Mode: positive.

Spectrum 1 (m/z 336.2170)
- 0-25%: 52.9470; 70.0285 [C3H4NO+]; 79.9695; 80.9479; 89.9938; 173.8488; 276.1946 [C17H26NO2+ loss of C2H4O2]; 287.3346
- 25-100%: 304.1897 [C18H26NO3+ loss of CH4O]; 336.2176 [precursor]
Likely formula C19H29NO4 ([M+H]+, ion C19H30NO4+). Eluted at 3.8 min.
Ranked candidates for C19H29NO4 [M+H]+: CCOCCOc1ccc(NC(=O)C2(OC)CCCC(C)C2)cc1: 20%; CCCC(=O)C1=C(N2CCCCC2)CC(C)(C)C(C(=O)OC)C1=O: 10%; methyl 12-(4-hydroxyanilino)-12-oxododecanoate, COC(=O)CCCCCCCCCCC(=O)Nc1ccc(O)cc1: 7%; none of these: 63%

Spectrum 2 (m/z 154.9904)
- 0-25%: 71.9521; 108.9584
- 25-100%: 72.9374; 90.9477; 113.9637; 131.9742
Reads as inorganic or metal-containing ion. Eluted at 3.9 min.

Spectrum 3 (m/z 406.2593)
- 0-25%: 57.0122; 59.0704; 304.9136; 397.6677
- 25-100%: 260.2005 [C17H26NO+]; 406.2580 [precursor]
Tentative composition C23H36NO5+. A better scan would help confirm this. Eluted at 3.9 min.

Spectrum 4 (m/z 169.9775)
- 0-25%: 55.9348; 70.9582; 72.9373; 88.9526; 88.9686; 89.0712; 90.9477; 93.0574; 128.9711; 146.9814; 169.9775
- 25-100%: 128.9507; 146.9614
Reads as inorganic or metal-containing ion. Eluted at 4.0 min.

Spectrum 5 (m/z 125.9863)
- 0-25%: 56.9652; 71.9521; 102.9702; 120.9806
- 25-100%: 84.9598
Probably not a sample metabolite as such: calcium adduct ion, CaC3H4NO2+. Eluted at 4.0 min.

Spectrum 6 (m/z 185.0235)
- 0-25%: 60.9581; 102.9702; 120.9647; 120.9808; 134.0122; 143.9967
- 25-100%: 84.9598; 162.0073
Probably not a sample metabolite as such: calcium adduct ion, CaC5H9N2O3+. Eluted at 4.0 min.

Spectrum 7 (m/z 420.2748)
- 0-25%: 80.9482; 115.8452; 151.8854; 172.9602; 242.7984
- 25-100%: 274.2153 [C18H28NO+]; 420.2734 [precursor]
The ion is C24H38NO5+. A better scan would help confirm this. Eluted at 4.1 min.

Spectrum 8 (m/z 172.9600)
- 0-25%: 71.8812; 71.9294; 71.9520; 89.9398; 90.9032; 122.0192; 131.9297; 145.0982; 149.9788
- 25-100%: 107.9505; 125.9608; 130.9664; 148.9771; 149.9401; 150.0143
Reads as inorganic or metal-containing ion. Eluted at 4.1 min.

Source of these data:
Instrument: Q Exactive
Study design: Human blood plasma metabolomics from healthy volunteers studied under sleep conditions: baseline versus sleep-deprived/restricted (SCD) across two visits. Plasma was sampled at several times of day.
Method: C18 positive mode Q Exactive
Run type: blank
Data set: ONR Primary - Human-Plasma
